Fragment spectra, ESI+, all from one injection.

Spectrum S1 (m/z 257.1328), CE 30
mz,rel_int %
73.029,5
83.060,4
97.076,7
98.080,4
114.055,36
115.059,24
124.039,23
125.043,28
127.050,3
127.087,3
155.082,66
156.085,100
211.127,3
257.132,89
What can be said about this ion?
The ion is C11H18N3O4+. What was isolated is the M+1 isotope of that ion. Estimated probability 0.94. Elutes at 503 s.

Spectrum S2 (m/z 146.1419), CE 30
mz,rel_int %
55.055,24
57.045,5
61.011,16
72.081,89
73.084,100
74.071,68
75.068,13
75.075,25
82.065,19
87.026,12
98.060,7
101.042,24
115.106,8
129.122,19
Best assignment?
Low-mass fragments fit 74.071 C2H8N3+, 72.081 C4H10N+. Formula: undetermined. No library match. The spectrum may be mixed. Elutes at 506 s.

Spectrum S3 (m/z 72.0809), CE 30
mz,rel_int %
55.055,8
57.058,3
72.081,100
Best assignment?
The ion is C4H10N+. Estimated probability 1.00. Elutes at 507 s.
Peak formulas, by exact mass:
55.055 = C4H7+
72.081 = precursor

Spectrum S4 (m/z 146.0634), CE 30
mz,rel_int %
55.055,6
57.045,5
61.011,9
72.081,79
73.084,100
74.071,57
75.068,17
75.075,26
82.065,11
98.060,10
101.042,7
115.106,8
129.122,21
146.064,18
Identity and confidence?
The ion is C6H12NOS+. The spectrum may be mixed. Elutes at 507 s.

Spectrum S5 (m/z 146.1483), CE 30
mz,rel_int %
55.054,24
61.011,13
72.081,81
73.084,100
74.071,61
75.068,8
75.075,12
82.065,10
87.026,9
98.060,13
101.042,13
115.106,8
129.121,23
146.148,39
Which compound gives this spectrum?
The ion is C6H17N4+. What was isolated is the M+1 isotope of that ion. The spectrum may be mixed. Elutes at 508 s.

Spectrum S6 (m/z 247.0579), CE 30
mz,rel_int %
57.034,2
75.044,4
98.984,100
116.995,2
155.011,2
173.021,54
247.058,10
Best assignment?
Likely glycero-3-phospho-(1'-glycerol), O=P(O)(OCC(O)CO)OCC(O)CO (C6H15O8P, [M+H]+). Estimated probability 0.72. Elutes at 508 s.
Possible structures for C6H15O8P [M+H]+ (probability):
72% glycero-3-phospho-(1'-glycerol), O=P(O)(OCC(O)CO)OCC(O)CO
4% O=P(O)(OCC(O)CO)OC(CO)CO
24% something else
Peak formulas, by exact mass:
98.984 = H4O4P+
173.021 = C3H10O6P+
247.058 = precursor

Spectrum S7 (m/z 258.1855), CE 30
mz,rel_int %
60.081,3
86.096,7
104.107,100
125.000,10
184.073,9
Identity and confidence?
Ranked ion formulas (unconfirmed): C17H24NO+ (score 0.87, explains 70%). If C17H24NO+: main product ions: 104.107 C5H14NO+, 86.096 C5H12N+. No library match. Elutes at 509 s.

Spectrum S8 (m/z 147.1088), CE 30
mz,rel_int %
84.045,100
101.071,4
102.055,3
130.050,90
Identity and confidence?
Formula: undetermined. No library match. The spectrum may be mixed. Elutes at 509 s.

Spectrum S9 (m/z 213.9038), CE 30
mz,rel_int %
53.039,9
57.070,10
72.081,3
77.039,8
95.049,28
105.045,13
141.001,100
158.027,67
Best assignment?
Formula: undetermined. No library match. The spectrum may be mixed. Elutes at 509 s.

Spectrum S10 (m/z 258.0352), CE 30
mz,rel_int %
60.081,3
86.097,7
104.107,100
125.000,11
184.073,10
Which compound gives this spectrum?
Formula: undetermined. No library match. The spectrum may be mixed. Elutes at 510 s.

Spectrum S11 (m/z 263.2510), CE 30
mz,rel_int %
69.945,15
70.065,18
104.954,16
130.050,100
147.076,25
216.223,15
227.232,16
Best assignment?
Formula: undetermined. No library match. Elutes at 510 s.

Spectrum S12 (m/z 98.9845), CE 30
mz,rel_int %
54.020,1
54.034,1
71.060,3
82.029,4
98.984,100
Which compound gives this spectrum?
The ion is H4O4P+. May be an in-source fragment. Elutes at 510 s.

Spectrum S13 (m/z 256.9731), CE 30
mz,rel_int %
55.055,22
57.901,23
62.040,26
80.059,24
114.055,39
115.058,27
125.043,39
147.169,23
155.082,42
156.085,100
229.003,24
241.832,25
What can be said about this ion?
Low-mass fragments fit 55.055 C4H7+. Formula: undetermined. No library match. Elutes at 511 s.

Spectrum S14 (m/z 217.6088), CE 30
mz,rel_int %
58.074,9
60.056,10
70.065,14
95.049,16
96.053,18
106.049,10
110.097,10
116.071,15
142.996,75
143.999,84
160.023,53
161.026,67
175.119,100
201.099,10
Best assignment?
Formula: undetermined. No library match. Elutes at 511 s.

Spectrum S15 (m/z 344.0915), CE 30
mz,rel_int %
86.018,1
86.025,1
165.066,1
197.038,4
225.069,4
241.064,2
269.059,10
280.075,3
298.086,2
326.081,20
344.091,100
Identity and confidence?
Ion formula probably C13H18N3O6S+. This scan alone may not settle the call. Estimated probability 0.71. Elutes at 511 s.
Peak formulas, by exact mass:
165.066 = C8H9N2O2+
197.038 = C8H9N2O2S+
225.069 = C10H13N2O2S+
241.064 = C10H13N2O3S+
269.059 = C11H13N2O4S+
280.075 = C12H14N3O3S+
298.086 = C12H16N3O4S+
326.081 = C13H16N3O5S+
344.091 = precursor

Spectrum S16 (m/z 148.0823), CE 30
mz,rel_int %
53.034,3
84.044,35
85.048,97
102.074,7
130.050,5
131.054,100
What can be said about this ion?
Formula: undetermined. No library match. Elutes at 511 s.

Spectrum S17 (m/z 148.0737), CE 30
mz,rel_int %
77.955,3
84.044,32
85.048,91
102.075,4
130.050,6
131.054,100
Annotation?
Low-mass fragments fit 84.044 C4H6NO+. Formula: undetermined. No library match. The spectrum may be mixed. Elutes at 512 s.

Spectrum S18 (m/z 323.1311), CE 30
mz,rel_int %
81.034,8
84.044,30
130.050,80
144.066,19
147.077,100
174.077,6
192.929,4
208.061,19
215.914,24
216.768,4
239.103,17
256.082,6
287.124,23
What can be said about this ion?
Low-mass fragments fit 147.077 C5H11N2O3+, 144.066 C6H10NO3+, 130.050 C5H8NO3+, 84.044 C4H6NO+, 81.034 C5H5O+. Formula: undetermined. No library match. Elutes at 512 s.

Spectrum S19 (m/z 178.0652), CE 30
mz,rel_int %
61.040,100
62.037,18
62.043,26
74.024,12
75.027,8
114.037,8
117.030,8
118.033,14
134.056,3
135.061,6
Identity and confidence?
Likely Allantoic acid, NC(=O)NC(NC(N)=O)C(=O)O (C4H8N4O4, [M+H]+). Class: Carboxylic acids and derivatives. What was isolated is the M+1 isotope of that ion. Estimated probability 0.84. Elutes at 513 s.

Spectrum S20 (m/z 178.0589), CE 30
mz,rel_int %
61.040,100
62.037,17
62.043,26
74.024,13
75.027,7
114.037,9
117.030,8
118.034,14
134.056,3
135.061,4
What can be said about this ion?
Likely histidine, NC(Cc1c[nH]cn1)C(=O)O (C6H9N3O2, [M+Na]+). Class: Carboxylic acids and derivatives. Another ion of the same compound would help confirm this. Estimated probability 0.82. The spectrum may be mixed. Elutes at 514 s.
Peak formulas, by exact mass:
74.024 = C2H4NO2+

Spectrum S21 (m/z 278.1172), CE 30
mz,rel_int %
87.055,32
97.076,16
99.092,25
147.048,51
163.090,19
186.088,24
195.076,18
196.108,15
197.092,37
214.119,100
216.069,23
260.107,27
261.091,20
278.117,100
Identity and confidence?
Losses from the precursor: NH3 to 261.091, H2O to 260.107. Low-mass fragments fit 99.092 C5H11N2+, 97.076 C5H9N2+, 87.055 C3H7N2O+. Formula: undetermined. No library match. Elutes at 514 s.

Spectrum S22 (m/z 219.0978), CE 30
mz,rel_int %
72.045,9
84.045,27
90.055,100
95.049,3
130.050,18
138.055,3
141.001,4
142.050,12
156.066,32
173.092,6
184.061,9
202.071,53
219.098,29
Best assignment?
Likely gamma-glutamyl-beta-alanine, NC(CCC(=O)NCCC(=O)O)C(=O)O (C8H14N2O5, [M+H]+). Class: Carboxylic acids and derivatives. Estimated probability 0.78. Elutes at 514 s.
Possible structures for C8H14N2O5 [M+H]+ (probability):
78% gamma-glutamyl-beta-alanine, NC(CCC(=O)NCCC(=O)O)C(=O)O
4% CC(NC(=O)CCC(N)C(=O)O)C(=O)O
18% something else
Peak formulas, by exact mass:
72.045 = C3H6NO+
84.045 = C4H6NO+
90.055 = C3H8NO2+
130.050 = C5H8NO3+
142.050 = C6H8NO3+
156.066 = C7H10NO3+
173.092 = C7H13N2O3+
184.061 = C8H10NO4+
202.071 = C8H12NO5+
219.098 = precursor

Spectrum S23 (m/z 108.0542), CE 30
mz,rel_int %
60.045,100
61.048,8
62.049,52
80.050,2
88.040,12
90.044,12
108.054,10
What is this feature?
Losses from the precursor: H2O to 90.044, CH2O2 to 62.049. Low-mass fragments fit 60.045 C2H6NO+. Formula: undetermined. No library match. Elutes at 514 s.

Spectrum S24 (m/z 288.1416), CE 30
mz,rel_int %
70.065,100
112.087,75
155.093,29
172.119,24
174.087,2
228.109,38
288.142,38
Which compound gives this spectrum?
Low-mass fragments fit 172.119 C6H14N5O+, 155.093 C6H11N4O+, 112.087 C5H10N3+, 70.065 C4H8N+. Formula: undetermined. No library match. Elutes at 515 s.

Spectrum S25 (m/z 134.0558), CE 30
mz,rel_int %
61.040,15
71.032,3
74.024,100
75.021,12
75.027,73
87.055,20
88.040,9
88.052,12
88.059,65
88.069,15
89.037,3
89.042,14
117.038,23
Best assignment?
The ion is C3H8N3O3+. This scan alone may not settle the call. Some main peaks are unassigned, so the spectrum may be mixed. The spectrum may be mixed. Elutes at 516 s.

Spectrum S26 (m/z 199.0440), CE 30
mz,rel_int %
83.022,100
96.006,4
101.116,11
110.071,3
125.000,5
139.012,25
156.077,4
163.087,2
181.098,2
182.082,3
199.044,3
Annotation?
Likely Allantoic acid, NC(=O)NC(NC(N)=O)C(=O)O (C4H8N4O4, [M+Na]+). Class: Carboxylic acids and derivatives. Estimated probability 0.87. Elutes at 516 s.
Possible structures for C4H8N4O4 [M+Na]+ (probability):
87% Allantoic acid, NC(=O)NC(NC(N)=O)C(=O)O
13% something else
Peak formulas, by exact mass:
96.006 = C2H3NNaO2+
139.012 = C3H4N2NaO3+
199.044 = precursor

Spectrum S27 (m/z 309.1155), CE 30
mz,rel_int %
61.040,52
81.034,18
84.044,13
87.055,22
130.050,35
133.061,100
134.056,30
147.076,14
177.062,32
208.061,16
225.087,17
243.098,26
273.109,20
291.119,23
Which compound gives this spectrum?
Low-mass fragments fit 147.076 C5H11N2O3+, 130.050 C5H8NO3+, 87.055 C3H7N2O+, 84.044 C4H6NO+, 81.034 C5H5O+. Formula: undetermined. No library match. Elutes at 516 s.

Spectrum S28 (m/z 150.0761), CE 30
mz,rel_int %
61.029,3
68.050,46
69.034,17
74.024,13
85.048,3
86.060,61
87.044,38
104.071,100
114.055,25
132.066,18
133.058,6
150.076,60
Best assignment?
Tentatively NC(CC(O)CO)C(=O)O (C5H11NO4, [M+H]+). Class: Carboxylic acids and derivatives. Estimated probability 0.66. Elutes at 516 s.
Possible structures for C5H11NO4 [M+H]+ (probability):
66% NC(CC(O)CO)C(=O)O
6% 2-amino-4,4-dihydroxy-3-methylbutanoic acid, CC(C(O)O)C(N)C(=O)O
28% something else
Peak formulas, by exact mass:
68.050 = C4H6N+
69.034 = C4H5O+
74.024 = C2H4NO2+
86.060 = C4H8NO+
87.044 = C4H7O2+
104.071 = C4H10NO2+
114.055 = C5H8NO2+
132.066 = C5H10NO3+
150.076 = precursor

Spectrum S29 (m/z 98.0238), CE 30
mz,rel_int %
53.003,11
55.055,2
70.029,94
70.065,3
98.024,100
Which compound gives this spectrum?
C4H4NO2+; most likely C4H3NO2 as [M+H]+. No structure assigned. Estimated probability 0.87. Elutes at 518 s.
Possible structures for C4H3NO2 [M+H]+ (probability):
39% Maleimide, O=C1C=CC(=O)N1
9% 5-iminofuran-2-one, N=C1C=CC(=O)O1
7% 3-iminocyclobutane-1,2-dione, N=C1CC(=O)C1=O
6% 1H-pyrrole-2,3-dione, O=C1C=CNC1=O
3% 3-iminofuran-2-one, N=C1C=COC1=O
36% something else
Peak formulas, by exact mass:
53.003 = C3HO+
70.029 = C3H4NO+
98.024 = precursor

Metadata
Species: Arabidopsis thaliana
Instrument: Thermo Q Exactive HF hybrid Orbitrap
Method: HILIC amide, positive mode
Material: plant tissue
Project: Arabidopsis Nit1 knockout metabolomics
